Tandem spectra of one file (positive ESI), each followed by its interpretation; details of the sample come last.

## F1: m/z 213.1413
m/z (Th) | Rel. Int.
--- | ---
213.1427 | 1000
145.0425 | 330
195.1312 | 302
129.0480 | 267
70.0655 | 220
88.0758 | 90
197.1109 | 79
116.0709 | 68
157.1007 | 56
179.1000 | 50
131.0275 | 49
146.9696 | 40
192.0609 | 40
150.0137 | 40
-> Precursor loses H2O to 195.1312. By mass alone: 70.0655 C4H8N+. It comes off at 3.6 min.

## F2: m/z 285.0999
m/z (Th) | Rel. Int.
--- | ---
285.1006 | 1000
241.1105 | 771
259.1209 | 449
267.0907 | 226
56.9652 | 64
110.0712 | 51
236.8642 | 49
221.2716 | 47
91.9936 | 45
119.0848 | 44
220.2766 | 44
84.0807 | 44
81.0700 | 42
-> Precursor loses CO2 to 241.1105. By mass alone: 119.0848 C9H11+, 110.0712 C5H8N3+, 84.0807 C5H10N+. It comes off at 3.4 min.

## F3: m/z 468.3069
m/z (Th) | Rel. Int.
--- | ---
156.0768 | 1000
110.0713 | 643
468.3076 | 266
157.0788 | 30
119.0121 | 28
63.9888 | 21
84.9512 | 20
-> Ion formula probably C24H42N3O6+. This scan alone may not settle the call. Estimated probability 0.81. It comes off at 3.4 min.

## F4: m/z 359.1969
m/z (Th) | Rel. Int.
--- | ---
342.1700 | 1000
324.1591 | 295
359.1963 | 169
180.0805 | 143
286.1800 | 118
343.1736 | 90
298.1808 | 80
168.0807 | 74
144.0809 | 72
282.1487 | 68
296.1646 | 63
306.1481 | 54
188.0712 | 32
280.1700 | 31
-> Peaks explained: 342.1700 C20H24NO4+, 324.1591 C20H22NO3+, 286.1800 C18H24NO2+, 180.0805 C13H10N+. Likely formula C20H26N2O4 ([M+H]+, ion C20H27N2O4+). Estimated probability 0.90. It comes off at 3.5 min.
Chance of each structure for C20H26N2O4 [M+H]+: 17% O=C(O)CCCCCCCC1NC(C(=O)O)Cc2c1[nH]c1ccccc21 (in silico); 83% not listed

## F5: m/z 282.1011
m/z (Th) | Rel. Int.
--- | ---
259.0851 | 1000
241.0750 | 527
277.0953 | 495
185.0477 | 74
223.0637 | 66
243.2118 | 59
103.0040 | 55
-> Likely metal adduct ion. Estimated probability 0.75. It comes off at 3.7 min.

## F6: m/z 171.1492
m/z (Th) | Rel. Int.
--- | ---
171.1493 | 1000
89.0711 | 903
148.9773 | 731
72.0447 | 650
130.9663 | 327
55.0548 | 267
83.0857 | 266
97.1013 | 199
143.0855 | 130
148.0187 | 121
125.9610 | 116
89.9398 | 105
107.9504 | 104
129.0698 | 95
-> Peaks explained: 89.0711 C3H9N2O+, 72.0447 C3H6NO+, 55.0548 C4H7+. Tentatively 3-Cyclohexyl-1,1-dimethylurea, CN(C)C(=O)NC1CCCCC1 (C9H18N2O, [M+H]+). Estimated probability 0.59. It comes off at 3.8 min.
Chance of each structure for C9H18N2O [M+H]+: 59% 3-Cyclohexyl-1,1-dimethylurea, CN(C)C(=O)NC1CCCCC1; 41% not listed

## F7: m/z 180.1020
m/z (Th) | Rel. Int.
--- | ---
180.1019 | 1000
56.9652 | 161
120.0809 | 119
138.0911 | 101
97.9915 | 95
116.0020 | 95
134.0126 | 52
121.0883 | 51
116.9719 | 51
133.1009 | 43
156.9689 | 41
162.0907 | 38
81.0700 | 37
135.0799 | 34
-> Main product ions: 138.0911 C8H12NO+, 120.0809 C8H10N+. Composition C10H14NO2+; not identified further. It comes off at 3.8 min.

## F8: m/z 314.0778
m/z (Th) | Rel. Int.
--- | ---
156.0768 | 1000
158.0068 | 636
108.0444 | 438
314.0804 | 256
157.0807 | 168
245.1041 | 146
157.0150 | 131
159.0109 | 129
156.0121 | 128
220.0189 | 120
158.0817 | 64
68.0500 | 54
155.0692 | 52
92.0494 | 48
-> By mass alone: 156.0768 C6H10N3O2+, 108.0444 C6H6NO+, 68.0500 C4H6N+. It comes off at 3.7 min.

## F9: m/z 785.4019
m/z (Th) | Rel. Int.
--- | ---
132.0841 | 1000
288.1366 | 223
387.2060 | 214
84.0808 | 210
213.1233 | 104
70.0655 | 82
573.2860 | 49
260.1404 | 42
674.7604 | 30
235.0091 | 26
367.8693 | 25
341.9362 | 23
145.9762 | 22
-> Peaks explained: 288.1366 C12H22N3O3S+, 132.0841 C6H14NS+, 84.0808 C5H10N+, 70.0655 C4H8N+. Likely formula C38H56N8O8S ([M+H]+, ion C38H57N8O8S+). Estimated probability 0.77. It comes off at 3.6 min.
Chance of each structure for C38H56N8O8S [M+H]+: 10% CSCCC(C(=O)NC(CCC(N)=O)C(=O)NC(C(=O)NC(Cc1c[nH]c2ccccc12)C(=O)N1CCCC1C(=O)N1CCCC1C(=O)O)C(C)C)N(C)C (in silico); 90% not listed

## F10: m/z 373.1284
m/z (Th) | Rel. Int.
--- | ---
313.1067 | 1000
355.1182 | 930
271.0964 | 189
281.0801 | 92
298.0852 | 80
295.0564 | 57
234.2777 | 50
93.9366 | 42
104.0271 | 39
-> Fragments: 355.1182 C20H19O6+, 313.1067 C18H17O5+, 271.0964 C16H15O4+. Likely formula C20H20O7 ([M+H]+, ion C20H21O7+). Estimated probability 0.87. It comes off at 3.6 min.

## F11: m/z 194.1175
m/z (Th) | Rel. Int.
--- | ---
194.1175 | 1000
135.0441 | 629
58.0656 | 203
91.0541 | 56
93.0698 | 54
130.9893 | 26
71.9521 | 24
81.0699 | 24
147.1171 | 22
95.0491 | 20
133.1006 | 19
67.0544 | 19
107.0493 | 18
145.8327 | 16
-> Fragment formulas: 135.0441 C8H7O2+, 58.0656 C3H8N+. [M]+ of C11H16NO2; a weak lead is (4-carboxyphenyl)methyl-trimethylazanium, C[N+](C)(C)Cc1ccc(C(=O)O)cc1 or something close to it. Estimated probability 0.52. It comes off at 3.9 min.
Chance of each structure for C11H16NO2 [M]+: 48% (4-carboxyphenyl)methyl-trimethylazanium, C[N+](C)(C)Cc1ccc(C(=O)O)cc1; 6% (3-carboxyphenyl)methyl-trimethylazanium, C[N+](C)(C)Cc1cccc(C(=O)O)c1; 46% not listed

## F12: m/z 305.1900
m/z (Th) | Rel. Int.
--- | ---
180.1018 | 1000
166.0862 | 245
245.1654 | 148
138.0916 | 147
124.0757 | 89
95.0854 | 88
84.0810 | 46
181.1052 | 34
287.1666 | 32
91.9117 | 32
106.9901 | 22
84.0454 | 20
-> By mass alone: 95.0854 C7H11+. It comes off at 3.4 min.

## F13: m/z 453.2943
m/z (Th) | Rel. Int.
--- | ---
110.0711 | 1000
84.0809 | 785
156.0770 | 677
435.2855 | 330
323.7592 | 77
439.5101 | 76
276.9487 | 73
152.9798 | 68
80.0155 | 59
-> Tentative formulas, best first: C23H38N6NaO2+ (score 0.08, explains 71%). By mass alone: 110.0711 C5H8N3+, 84.0809 C5H10N+. It comes off at 3.8 min.

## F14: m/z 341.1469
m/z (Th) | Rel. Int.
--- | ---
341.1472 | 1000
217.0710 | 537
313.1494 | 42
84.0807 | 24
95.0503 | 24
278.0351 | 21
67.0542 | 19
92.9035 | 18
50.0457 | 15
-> Ion formula probably C17H22N2NaO4+. Estimated probability 0.65. It comes off at 3.5 min.

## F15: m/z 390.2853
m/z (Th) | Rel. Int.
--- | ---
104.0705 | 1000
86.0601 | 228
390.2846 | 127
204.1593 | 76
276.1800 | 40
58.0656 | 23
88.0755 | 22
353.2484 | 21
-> Ion formula probably C20H40NO6+. This ion alone may not settle the call. Estimated probability 0.63. It comes off at 3.7 min.

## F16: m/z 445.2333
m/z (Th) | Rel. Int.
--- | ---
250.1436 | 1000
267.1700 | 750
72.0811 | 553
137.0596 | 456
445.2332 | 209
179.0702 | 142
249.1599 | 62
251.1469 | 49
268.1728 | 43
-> Fragments: 267.1700 C14H23N2O3+, 250.1436 C14H20NO3+, 249.1599 C14H21N2O2+, 179.0702 C10H11O3+, 137.0596 C8H9O2+, 72.0811 C4H10N+. Tentatively JBIR-94, COc1cc(CCC(=O)NCCCCNC(=O)CCc2ccc(O)c(OC)c2)ccc1O (C24H32N2O6, [M+H]+). Class: Phenols. Estimated probability 0.70. It comes off at 3.4 min.
Chance of each structure for C24H32N2O6 [M+H]+: 70% JBIR-94, COc1cc(CCC(=O)NCCCCNC(=O)CCc2ccc(O)c(OC)c2)ccc1O; 30% not listed

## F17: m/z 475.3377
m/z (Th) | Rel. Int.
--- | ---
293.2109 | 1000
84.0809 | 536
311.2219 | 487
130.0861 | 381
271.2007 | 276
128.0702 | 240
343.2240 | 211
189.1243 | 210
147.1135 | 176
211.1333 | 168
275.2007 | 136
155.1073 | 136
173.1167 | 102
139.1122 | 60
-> Fragments: 311.2219 C18H31O4+, 130.0861 C6H12NO2+, 84.0809 C5H10N+. Ion formula probably C24H47N2O7+. Estimated probability 0.59. It comes off at 3.4 min.

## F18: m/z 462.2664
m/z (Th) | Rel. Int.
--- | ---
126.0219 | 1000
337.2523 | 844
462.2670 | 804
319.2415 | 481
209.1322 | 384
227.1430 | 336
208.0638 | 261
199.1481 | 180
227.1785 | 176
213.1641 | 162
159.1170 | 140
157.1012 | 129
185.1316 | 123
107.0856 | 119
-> Main product ions: 337.2523 C24H33O+, 126.0219 C2H8NO3S+. Ion formula probably C26H40NO4S+. Estimated probability 0.64. It comes off at 3.7 min.

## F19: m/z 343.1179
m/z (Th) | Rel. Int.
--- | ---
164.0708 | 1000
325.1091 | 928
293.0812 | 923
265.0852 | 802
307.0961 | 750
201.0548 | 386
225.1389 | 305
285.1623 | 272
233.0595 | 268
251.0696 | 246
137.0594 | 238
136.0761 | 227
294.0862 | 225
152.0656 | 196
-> Ion formula probably C19H19O6+. Estimated probability 0.78. It comes off at 3.9 min.

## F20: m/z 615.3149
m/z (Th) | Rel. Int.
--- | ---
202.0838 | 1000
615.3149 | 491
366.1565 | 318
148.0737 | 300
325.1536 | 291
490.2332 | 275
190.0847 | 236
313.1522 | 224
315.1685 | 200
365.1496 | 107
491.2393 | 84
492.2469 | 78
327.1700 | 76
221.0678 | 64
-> Peaks explained: 366.1565 C22H21N3NaO+, 313.1522 C16H22N2NaO3+, 202.0838 C10H13NNaO2+, 148.0737 C7H11NNaO+. Tentatively Urobilinogen, CCC1=C(C)C(Cc2[nH]c(Cc3[nH]c(CC4NC(=O)C(C)=C4CC)c(C)c3CCC(=O)O)c(CCC(=O)O)c2C)NC1=O (C33H44N4O6, [M+Na]+). Class: Tetrapyrroles and derivatives. Estimated probability 0.68. It comes off at 3.9 min.
Chance of each structure for C33H44N4O6 [M+Na]+: 68% Urobilinogen, CCC1=C(C)C(Cc2[nH]c(Cc3[nH]c(CC4NC(=O)C(C)=C4CC)c(C)c3CCC(=O)O)c(CCC(=O)O)c2C)NC1=O; 8% CCC1=C(C)C(Cc2[nH]c(Cc3[nH]c(CC4NC(=O)C(CC)=C4C)c(C)c3CCC(=O)O)c(CCC(=O)O)c2C)NC1=O; 24% not listed

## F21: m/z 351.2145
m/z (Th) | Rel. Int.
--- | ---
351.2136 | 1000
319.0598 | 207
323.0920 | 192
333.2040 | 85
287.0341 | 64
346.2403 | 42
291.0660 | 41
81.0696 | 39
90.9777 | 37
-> Precursor loses H2O to 333.2040. By mass alone: 81.0696 C6H9+. It comes off at 3.7 min.

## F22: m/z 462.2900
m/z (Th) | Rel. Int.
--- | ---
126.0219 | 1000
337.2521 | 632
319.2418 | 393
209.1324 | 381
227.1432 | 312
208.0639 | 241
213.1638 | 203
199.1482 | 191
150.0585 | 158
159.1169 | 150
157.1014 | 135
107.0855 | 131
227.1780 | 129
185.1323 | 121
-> Ion formula probably C23H44NO6S+. This scan alone may not settle the call. Estimated probability 0.58. It comes off at 3.6 min.

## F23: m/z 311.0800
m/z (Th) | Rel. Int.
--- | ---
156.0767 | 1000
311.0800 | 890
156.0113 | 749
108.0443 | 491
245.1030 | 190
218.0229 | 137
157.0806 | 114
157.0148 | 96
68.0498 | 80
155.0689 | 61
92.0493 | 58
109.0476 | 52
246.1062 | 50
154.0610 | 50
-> Fragments: 156.0767 C6H10N3O2+, 156.0113 C6H6NO2S+. [M+H]+ of C12H14N4O4S, probably Sulfadimethoxine, COc1cc(NS(=O)(=O)c2ccc(N)cc2)nc(OC)n1. Class: Benzene and substituted derivatives. Estimated probability 0.79. It comes off at 3.6 min.
Chance of each structure for C12H14N4O4S [M+H]+: 79% Sulfadimethoxine, COc1cc(NS(=O)(=O)c2ccc(N)cc2)nc(OC)n1; 9% sulphamoprine, COc1cc(OC)nc(NS(=O)(=O)c2ccc(N)cc2)n1; 5% Sulfadoxine, COc1ncnc(NS(=O)(=O)c2ccc(N)cc2)c1OC; 7% not listed

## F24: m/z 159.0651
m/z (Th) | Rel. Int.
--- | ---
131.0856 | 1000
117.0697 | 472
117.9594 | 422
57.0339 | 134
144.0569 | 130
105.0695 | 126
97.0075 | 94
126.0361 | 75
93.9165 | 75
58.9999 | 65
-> Ion formula probably C7H11O4+. This scan alone may not settle the call. It comes off at 3.7 min.

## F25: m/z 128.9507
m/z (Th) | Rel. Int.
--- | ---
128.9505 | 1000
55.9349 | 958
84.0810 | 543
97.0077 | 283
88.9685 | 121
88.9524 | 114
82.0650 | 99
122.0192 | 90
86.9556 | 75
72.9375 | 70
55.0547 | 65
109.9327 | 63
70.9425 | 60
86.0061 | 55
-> Likely inorganic or metal-containing ion. Estimated probability 0.80. It comes off at 3.5 min.

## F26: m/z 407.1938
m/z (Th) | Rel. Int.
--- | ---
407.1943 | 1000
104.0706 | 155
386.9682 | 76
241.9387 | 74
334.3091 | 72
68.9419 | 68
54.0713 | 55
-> Composition C22H28N2NaO4+; not identified further. This ion alone may not settle the call. It comes off at 3.4 min.

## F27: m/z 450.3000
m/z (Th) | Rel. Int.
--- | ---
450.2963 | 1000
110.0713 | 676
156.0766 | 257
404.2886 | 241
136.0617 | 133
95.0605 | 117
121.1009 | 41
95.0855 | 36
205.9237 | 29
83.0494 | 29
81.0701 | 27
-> By mass alone: 156.0766 C6H10N3O2+, 136.0617 C5H6N5+, 110.0713 C5H8N3+. It comes off at 3.9 min.

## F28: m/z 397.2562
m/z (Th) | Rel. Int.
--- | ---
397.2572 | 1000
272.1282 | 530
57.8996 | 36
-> Ion formula probably C20H38NaO6+. This scan alone may not settle the call. It comes off at 3.3 min.

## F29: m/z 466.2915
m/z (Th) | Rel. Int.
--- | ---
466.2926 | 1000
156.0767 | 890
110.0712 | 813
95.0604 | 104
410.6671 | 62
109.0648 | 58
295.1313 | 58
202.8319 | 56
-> Assigned ions: 156.0767 C6H10N3O2+, 110.0712 C5H8N3+, 95.0604 C5H7N2+. Ion formula probably C24H40N3O6+. Class: Carboxylic acids and derivatives. Estimated probability 0.64. It comes off at 3.5 min.

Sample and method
Organism or sample type: Mus musculus
Instrument: Q Exactive
Material: stool
Strain: C57BL/6N
Method: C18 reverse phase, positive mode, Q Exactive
Sleep: sleep deprivation
Treatment: BBS (control)
Time: post stress
Extract: methanol-water (1:1)
Latitude and longitude as deposited: 42.06 N, 87.67 W
Study: ONR Primary - Stool
